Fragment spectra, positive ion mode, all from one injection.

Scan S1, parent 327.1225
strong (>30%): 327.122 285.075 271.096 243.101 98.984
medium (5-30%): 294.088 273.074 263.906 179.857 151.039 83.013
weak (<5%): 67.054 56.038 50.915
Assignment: [M+H]+ of C19H18O5, probably Unguinol, CC=C(C)c1cc(O)c(C)c2c1Oc1cc(O)cc(C)c1C(=O)O2. Eluted at 8.9 min.
Peak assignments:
  67.054 C5H7+
  83.013 C4H3O2+
  151.039 C8H7O3+
  243.101 C15H15O3+ (loss of C4H4O2)
  271.096 C16H15O4+ (loss of C3H4O)
  285.075 C16H13O5+ (loss of C3H6)
  327.122 precursor
Ranked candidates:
  0.73 Unguinol, CC=C(C)c1cc(O)c(C)c2c1Oc1cc(O)cc(C)c1C(=O)O2 as [M+H]+
  0.03 Unguinolic acid, CC=C(C)c1cc(O)c(C)c(O)c1Oc1cc(O)cc(C)c1C(=O)O as [M+H-H2O]+
  0.24 something else

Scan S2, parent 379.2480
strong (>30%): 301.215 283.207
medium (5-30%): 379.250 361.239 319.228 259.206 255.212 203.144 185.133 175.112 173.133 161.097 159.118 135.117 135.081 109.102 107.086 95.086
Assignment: Tentatively CC(=O)OCC1=CC(=O)CC2C1(C)CCC(C)C2(C)CCC(C)CC(=O)O (C22H34O5, [M+H]+). Eluted at 9.3 min.
Peak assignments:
  95.086 C7H11+
  107.086 C8H11+
  109.102 C8H13+
  135.081 C9H11O+
  135.117 C10H15+
  159.118 C12H15+
  161.097 C11H13O+
  173.133 C13H17+
  175.112 C12H15O+
  185.133 C14H17+
  203.144 C14H19O+
  255.212 C19H27+
  259.206 C18H27O+
  283.207 C20H27O+ (loss of C2H8O4)
  319.228 C20H31O3+ (loss of C2H4O2)
  379.250 precursor
Ranked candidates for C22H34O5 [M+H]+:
  0.61 CC(=O)OCC1=CC(=O)CC2C1(C)CCC(C)C2(C)CCC(C)CC(=O)O
  0.06 CC(=O)OC1CC(C)(C)C2CC(=O)C(C)=C(CCC(C)CC(=O)O)C2(C)C1
  0.06 CC(=O)OC1CC(C)(C)C2C(=O)C=C(C)C(CCC(C)CC(=O)O)C2(C)C1
  0.06 C=C1C(=O)CCC2C1(C)CC(OC(C)=O)C(C)C2(C)CCC(C)CC(=O)O
  0.21 something else

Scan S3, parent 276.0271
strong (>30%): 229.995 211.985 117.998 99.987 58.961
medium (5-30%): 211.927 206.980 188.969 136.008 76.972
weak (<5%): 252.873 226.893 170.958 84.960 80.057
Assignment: Reads as inorganic or metal-containing ion. Eluted at 10.2 min.

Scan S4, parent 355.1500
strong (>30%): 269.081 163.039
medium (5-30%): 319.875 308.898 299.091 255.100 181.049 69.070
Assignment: Formula candidates: C16H23N2O7+ (57% of fragment height). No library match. Eluted at 11.3 min.

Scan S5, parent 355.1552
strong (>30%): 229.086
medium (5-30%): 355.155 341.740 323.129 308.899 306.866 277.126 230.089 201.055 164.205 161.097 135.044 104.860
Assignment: Tentative composition C21H23O5+. A better scan would help confirm this. Eluted at 13.0 min.
Peak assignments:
  135.044 C8H7O2+
  161.097 C11H13O+
  201.055 C12H9O3+
  229.086 C14H13O3+
  323.129 C20H19O4+ (loss of CH4O)
  355.155 precursor

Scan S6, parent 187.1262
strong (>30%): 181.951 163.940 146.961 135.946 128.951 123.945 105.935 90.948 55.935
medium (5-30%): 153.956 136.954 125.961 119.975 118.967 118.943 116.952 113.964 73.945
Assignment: Reads as inorganic or metal-containing ion. Eluted at 13.2 min.

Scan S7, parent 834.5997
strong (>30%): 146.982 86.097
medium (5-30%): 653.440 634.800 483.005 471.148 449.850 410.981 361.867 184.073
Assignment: Tentative composition C46H86NNaO8P+. Likely class: Glycerophospholipids. Eluted at 15.6 min.
Peak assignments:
  86.097 C5H12N+
  146.982 C2H5NaO4P+

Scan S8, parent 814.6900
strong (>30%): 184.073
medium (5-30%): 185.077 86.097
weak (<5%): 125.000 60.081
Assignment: Lipid SM 42:2;O2 (C47H93N2O6P, [M+H]+); chains and positions are not fixed. What was isolated is the M+1 isotope of that ion. Eluted at 16.0 min.

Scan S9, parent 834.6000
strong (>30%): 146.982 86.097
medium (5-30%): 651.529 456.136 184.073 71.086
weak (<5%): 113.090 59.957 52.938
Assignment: Tentative composition C46H86NNaO8P+. Likely class: Glycerophospholipids. Eluted at 16.2 min.
Peak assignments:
  71.086 C5H11+
  86.097 C5H12N+
  146.982 C2H5NaO4P+

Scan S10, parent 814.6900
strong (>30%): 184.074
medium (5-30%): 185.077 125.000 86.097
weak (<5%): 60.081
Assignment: Lipid SM 42:2;O2 (C47H93N2O6P, [M+H]+); chains and positions are not fixed. What was isolated is the M+1 isotope of that ion. Eluted at 16.6 min.

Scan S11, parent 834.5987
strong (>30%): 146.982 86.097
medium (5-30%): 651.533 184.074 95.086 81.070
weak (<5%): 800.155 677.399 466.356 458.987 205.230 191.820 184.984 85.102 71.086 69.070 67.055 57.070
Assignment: Tentative composition C46H86NNaO8P+. Eluted at 17.3 min.
Peak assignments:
  81.070 C6H9+
  86.097 C5H12N+
  95.086 C7H11+
  146.982 C2H5NaO4P+

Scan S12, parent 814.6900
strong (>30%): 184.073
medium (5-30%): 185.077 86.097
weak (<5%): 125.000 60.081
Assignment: Lipid SM 42:2;O2 (C47H93N2O6P, [M+H]+); chains and positions are not fixed. What was isolated is the M+1 isotope of that ion. Eluted at 17.3 min.

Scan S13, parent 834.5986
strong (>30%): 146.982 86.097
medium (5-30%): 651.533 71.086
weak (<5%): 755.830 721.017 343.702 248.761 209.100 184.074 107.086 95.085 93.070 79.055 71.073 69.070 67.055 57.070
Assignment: Tentative composition C46H86NNaO8P+. Eluted at 18.2 min.
Peak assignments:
  71.086 C5H11+
  86.097 C5H12N+
  95.085 C7H11+
  146.982 C2H5NaO4P+

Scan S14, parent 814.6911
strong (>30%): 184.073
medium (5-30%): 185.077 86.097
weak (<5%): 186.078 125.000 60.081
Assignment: Lipid SM 42:2;O2 (C47H93N2O6P, [M+H]+); chains and positions are not fixed. What was isolated is the M+1 isotope of that ion. Eluted at 18.2 min.

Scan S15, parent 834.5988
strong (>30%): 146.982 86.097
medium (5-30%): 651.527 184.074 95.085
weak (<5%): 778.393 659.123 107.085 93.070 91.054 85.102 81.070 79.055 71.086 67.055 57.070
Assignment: Ion C46H86NNaO8P+, likely [M+Na]+ of C46H86NO8P; structure open. Eluted at 18.9 min.
Peak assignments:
  86.097 C5H12N+
  95.085 C7H11+
  146.982 C2H5NaO4P+

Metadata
Instrument: Q-Exactive plus
Run type: standard
Material: NIH standard mixture
Method: MS1 resolution 35K, TOP4
Dose: concentration level 4
Study: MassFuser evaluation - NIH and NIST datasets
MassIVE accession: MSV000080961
